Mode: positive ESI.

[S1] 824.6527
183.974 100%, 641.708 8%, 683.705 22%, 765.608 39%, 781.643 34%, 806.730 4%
Best ion formula, uncertain: C48H91NO7P+. Some main peaks are unassigned, so the spectrum may be mixed. Elutes at 3954 s.

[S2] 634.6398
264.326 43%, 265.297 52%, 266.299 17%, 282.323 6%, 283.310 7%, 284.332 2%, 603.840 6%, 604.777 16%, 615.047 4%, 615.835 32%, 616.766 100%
Likely inorganic or metal-containing ion. A better scan would help confirm this. Elutes at 3957 s.

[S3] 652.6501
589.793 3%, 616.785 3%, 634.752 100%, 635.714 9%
Best ion formula, uncertain: C42H84NO3+. What was isolated is the M+2 isotope of that ion. Elutes at 3958 s.

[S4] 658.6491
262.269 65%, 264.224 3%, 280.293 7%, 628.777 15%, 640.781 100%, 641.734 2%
The ion is C44H84NO2+. A better scan would help confirm this. Some main peaks are unassigned, so the spectrum may be mixed. Elutes at 3983 s.

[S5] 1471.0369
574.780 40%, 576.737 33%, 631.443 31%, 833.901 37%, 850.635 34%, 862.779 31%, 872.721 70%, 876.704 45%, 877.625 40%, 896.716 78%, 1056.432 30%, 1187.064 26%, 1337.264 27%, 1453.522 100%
Best ion formula, uncertain: C81H150NO17P2+. Some main peaks are unassigned, so the spectrum may be mixed. Elutes at 3989 s.

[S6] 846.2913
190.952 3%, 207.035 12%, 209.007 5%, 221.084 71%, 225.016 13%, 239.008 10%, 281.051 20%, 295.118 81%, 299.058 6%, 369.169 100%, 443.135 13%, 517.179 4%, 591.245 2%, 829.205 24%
Likely siloxane background ion. A better scan would help confirm this. Elutes at 4001 s.

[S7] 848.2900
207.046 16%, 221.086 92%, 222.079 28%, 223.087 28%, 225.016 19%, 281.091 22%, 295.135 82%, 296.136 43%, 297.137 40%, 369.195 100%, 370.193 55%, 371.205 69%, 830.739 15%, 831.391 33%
Likely siloxane background ion. A better scan would help confirm this. Elutes at 4001 s.

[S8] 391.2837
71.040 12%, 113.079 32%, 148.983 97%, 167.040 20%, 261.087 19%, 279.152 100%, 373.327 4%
Best ion formula, uncertain: C24H39O4+. A better scan would help confirm this. Some main peaks are unassigned, so the spectrum may be mixed. Elutes at 4007 s.

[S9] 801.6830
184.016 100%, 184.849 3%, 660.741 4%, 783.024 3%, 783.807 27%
Best ion formula, uncertain: C46H94N2O6P+. Elutes at 4012 s.
Fragment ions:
  184.016 = C7H7NO3P+

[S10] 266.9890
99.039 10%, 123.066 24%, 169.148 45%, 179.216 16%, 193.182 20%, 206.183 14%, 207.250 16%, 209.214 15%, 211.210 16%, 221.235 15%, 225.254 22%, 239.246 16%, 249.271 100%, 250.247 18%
Likely inorganic or metal-containing ion. A better scan would help confirm this. Elutes at 4018 s.

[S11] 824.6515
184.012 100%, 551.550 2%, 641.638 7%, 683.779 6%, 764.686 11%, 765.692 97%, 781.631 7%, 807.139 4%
Best ion formula, uncertain: C48H91NO7P+. A better scan would help confirm this. Elutes at 4019 s.

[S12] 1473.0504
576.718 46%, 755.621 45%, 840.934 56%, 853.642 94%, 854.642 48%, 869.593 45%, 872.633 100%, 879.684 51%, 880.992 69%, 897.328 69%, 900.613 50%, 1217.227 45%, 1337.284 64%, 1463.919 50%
Best ion formula, uncertain: C81H152NO17P2+. A better scan would help confirm this. Some main peaks are unassigned, so the spectrum may be mixed. Elutes at 4027 s.

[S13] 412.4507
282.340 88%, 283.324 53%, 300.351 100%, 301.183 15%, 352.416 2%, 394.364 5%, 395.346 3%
The ion is C27H58NO+. A better scan would help confirm this. Some main peaks are unassigned, so the spectrum may be mixed. Elutes at 4031 s.

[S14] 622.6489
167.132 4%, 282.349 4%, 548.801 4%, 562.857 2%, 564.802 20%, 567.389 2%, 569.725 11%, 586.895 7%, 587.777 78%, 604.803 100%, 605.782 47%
Likely inorganic or metal-containing ion. Elutes at 4033 s.

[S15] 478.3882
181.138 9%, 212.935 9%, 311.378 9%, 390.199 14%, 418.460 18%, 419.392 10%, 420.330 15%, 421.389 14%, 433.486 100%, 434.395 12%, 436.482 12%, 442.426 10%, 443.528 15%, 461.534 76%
Best ion formula, uncertain: C29H52NO4+. A better scan would help confirm this. Some main peaks are unassigned, so the spectrum may be mixed. Elutes at 4034 s.

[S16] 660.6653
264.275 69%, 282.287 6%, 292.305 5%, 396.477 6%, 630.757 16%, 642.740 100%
Best ion formula, uncertain: C44H86NO2+. Some main peaks are unassigned, so the spectrum may be mixed. Elutes at 4042 s.

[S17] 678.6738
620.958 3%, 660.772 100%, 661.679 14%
Likely inorganic or metal-containing ion. Elutes at 4046 s.

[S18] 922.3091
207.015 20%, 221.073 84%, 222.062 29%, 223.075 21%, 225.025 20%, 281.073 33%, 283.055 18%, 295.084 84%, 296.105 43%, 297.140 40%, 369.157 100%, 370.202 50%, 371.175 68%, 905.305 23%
Likely siloxane background ion. A better scan would help confirm this. Elutes at 4056 s.

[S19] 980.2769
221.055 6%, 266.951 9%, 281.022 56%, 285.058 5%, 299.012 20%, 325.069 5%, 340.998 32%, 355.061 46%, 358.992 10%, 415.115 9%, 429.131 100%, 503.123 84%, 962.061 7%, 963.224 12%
Likely siloxane background ion. A better scan would help confirm this. Elutes at 4061 s.

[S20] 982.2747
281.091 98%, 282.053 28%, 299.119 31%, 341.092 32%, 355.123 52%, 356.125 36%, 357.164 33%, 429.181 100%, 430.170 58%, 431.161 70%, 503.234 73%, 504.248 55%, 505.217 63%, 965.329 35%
Likely siloxane background ion. A better scan would help confirm this. Elutes at 4062 s.

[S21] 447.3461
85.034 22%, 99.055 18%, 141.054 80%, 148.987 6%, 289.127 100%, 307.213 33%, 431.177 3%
Best ion formula, uncertain: C28H47O4+. A better scan would help confirm this. Some main peaks are unassigned, so the spectrum may be mixed. Elutes at 4068 s.

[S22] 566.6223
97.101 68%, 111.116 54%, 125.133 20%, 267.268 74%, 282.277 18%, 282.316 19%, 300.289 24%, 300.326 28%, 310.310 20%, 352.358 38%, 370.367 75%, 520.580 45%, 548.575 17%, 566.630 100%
Neutral losses: C2H6O to 520.580. By mass alone: 125.133 C9H17+, 111.116 C8H15+, 97.101 C7H13+. Elutes at 4072 s.

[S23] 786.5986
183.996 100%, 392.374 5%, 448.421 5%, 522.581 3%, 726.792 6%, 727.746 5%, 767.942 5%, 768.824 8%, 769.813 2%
Best ion formula, uncertain: C44H85NO8P+. Elutes at 4077 s.

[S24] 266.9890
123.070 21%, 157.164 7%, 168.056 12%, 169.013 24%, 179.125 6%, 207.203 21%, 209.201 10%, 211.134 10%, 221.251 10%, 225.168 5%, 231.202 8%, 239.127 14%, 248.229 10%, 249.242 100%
Likely inorganic or metal-containing ion. A better scan would help confirm this. Elutes at 4086 s.

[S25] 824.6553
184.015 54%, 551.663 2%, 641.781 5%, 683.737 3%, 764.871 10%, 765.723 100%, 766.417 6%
Best ion formula, uncertain: C48H91NO7P+. A better scan would help confirm this. Some main peaks are unassigned, so the spectrum may be mixed. Elutes at 4090 s.

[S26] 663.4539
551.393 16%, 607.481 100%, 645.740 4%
The ion is C42H64O4P+. A better scan would help confirm this. Some main peaks are unassigned, so the spectrum may be mixed. Elutes at 4094 s.

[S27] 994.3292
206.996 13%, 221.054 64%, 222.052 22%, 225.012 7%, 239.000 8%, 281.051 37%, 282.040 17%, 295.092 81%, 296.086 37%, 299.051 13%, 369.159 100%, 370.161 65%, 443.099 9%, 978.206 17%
Likely siloxane background ion. A better scan would help confirm this. Elutes at 4099 s.

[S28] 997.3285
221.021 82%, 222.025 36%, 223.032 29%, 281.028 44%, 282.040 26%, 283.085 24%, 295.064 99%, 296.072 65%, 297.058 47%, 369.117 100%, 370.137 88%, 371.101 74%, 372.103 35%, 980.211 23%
Likely siloxane background ion. A better scan would help confirm this. Elutes at 4103 s.

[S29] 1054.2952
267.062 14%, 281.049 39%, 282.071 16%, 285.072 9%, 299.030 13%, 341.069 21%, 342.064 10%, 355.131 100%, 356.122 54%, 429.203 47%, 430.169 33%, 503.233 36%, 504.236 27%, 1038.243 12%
Likely siloxane background ion. A better scan would help confirm this. Elutes at 4110 s.

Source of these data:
Sample origin: Homo sapiens
Acquired on: LTQ Orbitrap Velos
Study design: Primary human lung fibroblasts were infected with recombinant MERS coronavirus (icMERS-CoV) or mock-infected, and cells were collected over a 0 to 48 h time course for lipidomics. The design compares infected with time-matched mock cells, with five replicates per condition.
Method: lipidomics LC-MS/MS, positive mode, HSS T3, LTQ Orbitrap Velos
Treatment: mock infection (no virus)
Material: primary lung fibroblasts
Time: 24 h
Dataset: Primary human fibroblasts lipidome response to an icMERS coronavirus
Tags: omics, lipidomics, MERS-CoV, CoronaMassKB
